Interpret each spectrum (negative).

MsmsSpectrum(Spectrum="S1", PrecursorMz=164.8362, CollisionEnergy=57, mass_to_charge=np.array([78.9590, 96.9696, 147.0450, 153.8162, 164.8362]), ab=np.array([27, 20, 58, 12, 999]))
Reads as inorganic or metal-containing ion. This scan alone may not settle the call. (p = 0.78). Elutes at 6.1 min.

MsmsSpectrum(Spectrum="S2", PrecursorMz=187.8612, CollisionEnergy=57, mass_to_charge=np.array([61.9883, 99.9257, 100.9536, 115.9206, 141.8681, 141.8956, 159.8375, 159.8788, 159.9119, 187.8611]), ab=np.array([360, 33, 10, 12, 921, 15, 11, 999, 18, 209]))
Reads as inorganic or metal-containing ion. (p = 0.80). Elutes at 6.1 min.

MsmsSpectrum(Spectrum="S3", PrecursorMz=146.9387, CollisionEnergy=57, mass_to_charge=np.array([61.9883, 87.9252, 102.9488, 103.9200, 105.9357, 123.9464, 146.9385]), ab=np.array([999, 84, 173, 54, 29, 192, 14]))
Reads as inorganic or metal-containing ion. (p = 0.80) The spectrum may be mixed. Elutes at 6.1 min.

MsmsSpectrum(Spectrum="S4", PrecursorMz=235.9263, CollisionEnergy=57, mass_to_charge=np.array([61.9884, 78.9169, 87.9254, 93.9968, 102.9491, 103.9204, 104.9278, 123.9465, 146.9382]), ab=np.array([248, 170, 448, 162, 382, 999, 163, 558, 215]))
Reads as inorganic or metal-containing ion. (p = 0.80). Elutes at 6.1 min.

MsmsSpectrum(Spectrum="S5", PrecursorMz=117.0194, CollisionEnergy=57, Z="1-", mass_to_charge=np.array([73.0295, 99.0089, 99.9259, 100.9259, 117.0195]), ab=np.array([999, 94, 602, 26, 166]), assignment=["C3H5O2- loss of CO2", "C4H3O3- loss of H2O", "", "", "C4H5O4- precursor"])
[M-H]- of C4H6O4, probably Succinic acid, O=C(O)CCC(=O)O. (p = 0.75). Elutes at 6.1 min.
Possible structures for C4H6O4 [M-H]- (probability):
0.75 Succinic acid, O=C(O)CCC(=O)O
0.25 something else

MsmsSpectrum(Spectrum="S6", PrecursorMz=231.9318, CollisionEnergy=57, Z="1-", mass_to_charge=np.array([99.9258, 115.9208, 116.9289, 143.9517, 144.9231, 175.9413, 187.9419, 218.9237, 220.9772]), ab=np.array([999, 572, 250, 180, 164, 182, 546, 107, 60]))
Reads as inorganic or metal-containing ion. (p = 0.80). Elutes at 6.1 min.

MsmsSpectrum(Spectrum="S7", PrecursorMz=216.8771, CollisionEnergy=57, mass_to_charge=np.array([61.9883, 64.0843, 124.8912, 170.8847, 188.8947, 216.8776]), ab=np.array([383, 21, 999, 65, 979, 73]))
Reads as inorganic or metal-containing ion. (p = 0.80). Elutes at 6.1 min.

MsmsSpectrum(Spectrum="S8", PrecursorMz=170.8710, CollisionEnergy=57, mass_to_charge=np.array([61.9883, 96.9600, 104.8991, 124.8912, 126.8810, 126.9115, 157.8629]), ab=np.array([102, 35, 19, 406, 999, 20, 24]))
Reads as inorganic or metal-containing ion. (p = 0.80). Elutes at 6.1 min.

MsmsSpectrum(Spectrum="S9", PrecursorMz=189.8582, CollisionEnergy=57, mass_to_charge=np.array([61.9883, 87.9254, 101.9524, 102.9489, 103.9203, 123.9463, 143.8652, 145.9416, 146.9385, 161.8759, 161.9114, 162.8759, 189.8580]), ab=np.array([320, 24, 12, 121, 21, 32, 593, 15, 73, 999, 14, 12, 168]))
Reads as inorganic or metal-containing ion. (p = 0.80). Elutes at 6.1 min.

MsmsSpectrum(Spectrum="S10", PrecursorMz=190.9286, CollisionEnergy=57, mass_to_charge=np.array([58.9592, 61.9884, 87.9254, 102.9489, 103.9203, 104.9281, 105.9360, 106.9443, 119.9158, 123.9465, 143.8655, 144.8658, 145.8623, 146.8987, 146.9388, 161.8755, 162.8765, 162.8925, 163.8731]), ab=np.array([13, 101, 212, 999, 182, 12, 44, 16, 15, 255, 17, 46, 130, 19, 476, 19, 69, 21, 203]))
Reads as inorganic or metal-containing ion. (p = 0.80). Elutes at 6.1 min.

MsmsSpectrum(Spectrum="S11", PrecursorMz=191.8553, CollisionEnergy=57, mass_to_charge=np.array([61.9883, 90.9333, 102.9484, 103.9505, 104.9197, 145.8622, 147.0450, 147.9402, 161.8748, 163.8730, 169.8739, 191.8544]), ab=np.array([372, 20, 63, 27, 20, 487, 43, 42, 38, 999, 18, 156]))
Reads as inorganic or metal-containing ion. (p = 0.80). Elutes at 6.1 min.

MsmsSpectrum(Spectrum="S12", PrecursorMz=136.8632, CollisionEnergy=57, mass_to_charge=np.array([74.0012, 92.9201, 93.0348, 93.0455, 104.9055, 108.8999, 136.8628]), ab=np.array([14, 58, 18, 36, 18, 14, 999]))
Unassigned. Elutes at 6.1 min.

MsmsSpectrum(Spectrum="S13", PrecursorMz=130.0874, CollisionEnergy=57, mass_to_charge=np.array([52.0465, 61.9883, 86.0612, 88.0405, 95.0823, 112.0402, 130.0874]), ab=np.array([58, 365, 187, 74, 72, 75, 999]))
The ion is C6H12NO2-. Elutes at 6.1 min.

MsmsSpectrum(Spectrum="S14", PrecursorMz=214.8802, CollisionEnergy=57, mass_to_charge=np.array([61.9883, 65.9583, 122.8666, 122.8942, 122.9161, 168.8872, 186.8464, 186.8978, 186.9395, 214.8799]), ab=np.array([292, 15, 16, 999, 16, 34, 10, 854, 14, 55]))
Reads as inorganic or metal-containing ion. (p = 0.80). Elutes at 6.1 min.

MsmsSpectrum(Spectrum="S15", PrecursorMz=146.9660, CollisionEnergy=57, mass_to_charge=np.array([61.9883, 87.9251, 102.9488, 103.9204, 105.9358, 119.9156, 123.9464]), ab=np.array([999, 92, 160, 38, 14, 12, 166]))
Reads as inorganic or metal-containing ion. This scan alone may not settle the call. (p = 0.78). Elutes at 6.1 min.

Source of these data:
Species named by the depositors: Eggerthella lenta
Mass spectrometer: Thermo Q Exactive HF hybrid Orbitrap
This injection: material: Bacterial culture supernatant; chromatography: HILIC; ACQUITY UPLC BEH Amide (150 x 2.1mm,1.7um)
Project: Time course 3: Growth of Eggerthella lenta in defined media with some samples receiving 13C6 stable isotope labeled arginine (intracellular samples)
